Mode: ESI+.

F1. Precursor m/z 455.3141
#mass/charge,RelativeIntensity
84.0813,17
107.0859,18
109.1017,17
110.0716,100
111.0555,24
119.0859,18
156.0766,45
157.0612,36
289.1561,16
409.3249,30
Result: Small ions: 157.0612 C6H9N2O3+, 156.0766 C6H10N3O2+, 119.0859 C9H11+, 111.0555 C5H7N2O+, 110.0716 C5H8N3+, 109.1017 C8H13+, 107.0859 C8H11+, 84.0813 C5H10N+. Often a marker: 110.0716 (histidine immonium), 84.0813 (lysine or pipecolate immonium); isomers are possible. Retention time: 221 s.

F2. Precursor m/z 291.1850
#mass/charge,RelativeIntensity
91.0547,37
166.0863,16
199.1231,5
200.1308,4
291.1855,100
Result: Tentatively 1,3-dibenzyl-2,4,5-trimethyl-1H-imidazol-3-ium, Cc1c(C)[n+](Cc2ccccc2)c(C)n1Cc1ccccc1 (C20H23N2, [M]+). (p = 0.62). Retention time: 221 s.
Peak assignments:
  m/z 91.0547 C7H7+
  m/z 199.1231 C13H15N2+ (C7H8 lost)
  m/z 200.1308 C13H16N2+•
  m/z 291.1855 C20H23N2+ (precursor)
Possible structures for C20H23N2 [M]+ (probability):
  62% 1,3-dibenzyl-2,4,5-trimethyl-1H-imidazol-3-ium, Cc1c(C)[n+](Cc2ccccc2)c(C)n1Cc1ccccc1
  38% not listed

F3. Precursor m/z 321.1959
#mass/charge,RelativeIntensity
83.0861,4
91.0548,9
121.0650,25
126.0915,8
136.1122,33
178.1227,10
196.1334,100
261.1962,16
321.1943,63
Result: Small ions: 136.1122 C9H14N+, 126.0915 C7H12NO+, 121.0650 C8H9O+, 91.0548 C7H7+. Retention time: 227 s.

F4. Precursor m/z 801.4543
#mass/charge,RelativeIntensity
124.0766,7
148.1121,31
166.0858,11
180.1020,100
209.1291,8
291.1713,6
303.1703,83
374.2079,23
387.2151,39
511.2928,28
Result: Small ions: 148.1121 C10H14N+. Retention time: 230 s.

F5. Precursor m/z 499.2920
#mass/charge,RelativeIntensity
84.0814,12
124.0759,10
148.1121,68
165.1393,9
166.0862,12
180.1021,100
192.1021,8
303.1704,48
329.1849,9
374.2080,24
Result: Small ions: 165.1393 C10H17N2+, 148.1121 C10H14N+, 124.0759 C7H10NO+, 84.0814 C5H10N+. Retention time: 231 s.

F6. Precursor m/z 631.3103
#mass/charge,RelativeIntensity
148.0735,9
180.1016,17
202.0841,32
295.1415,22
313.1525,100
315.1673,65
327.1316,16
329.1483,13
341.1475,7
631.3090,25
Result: Likely formula C33H44N4O7 ([M+Na]+, ion C33H44N4NaO7+). This ion alone may not settle the call. (p = 0.77). Retention time: 232 s.
Peak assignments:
  m/z 148.0735 C7H11NNaO+
  m/z 180.1016 C10H14NO2+
  m/z 202.0841 C10H13NNaO2+
  m/z 313.1525 C16H22N2NaO3+
  m/z 315.1673 C13H23N4O5+
  m/z 329.1483 C16H22N2NaO4+
  m/z 341.1475 C17H22N2NaO4+
  m/z 631.3090 C33H44N4NaO7+ (precursor)

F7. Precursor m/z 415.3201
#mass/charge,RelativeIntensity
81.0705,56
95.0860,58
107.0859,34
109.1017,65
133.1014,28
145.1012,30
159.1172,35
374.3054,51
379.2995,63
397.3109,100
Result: Losses from the precursor: H2O to 397.3109, 2 H2O to 379.2995. Small ions: 159.1172 C12H15+, 145.1012 C11H13+, 133.1014 C10H13+, 109.1017 C8H13+, 107.0859 C8H11+, 95.0860 C7H11+, 81.0705 C6H9+. Retention time: 235 s.

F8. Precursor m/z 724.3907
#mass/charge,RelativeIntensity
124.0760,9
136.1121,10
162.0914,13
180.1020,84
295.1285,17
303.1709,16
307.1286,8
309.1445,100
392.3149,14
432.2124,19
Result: Small ions: 136.1121 C9H14N+, 124.0760 C7H10NO+. Retention time: 238 s.

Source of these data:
Organism or sample type: Homo sapiens
Mass spectrometer: Q Exactive
Sample: clinical group: rheumatoid arthritis; extract: methanol-water (1:1); treatment: anti-inflammatory diet; time: visit T1; material: feces; method: C18 reverse phase, ESI positive, Q Exactive
Study: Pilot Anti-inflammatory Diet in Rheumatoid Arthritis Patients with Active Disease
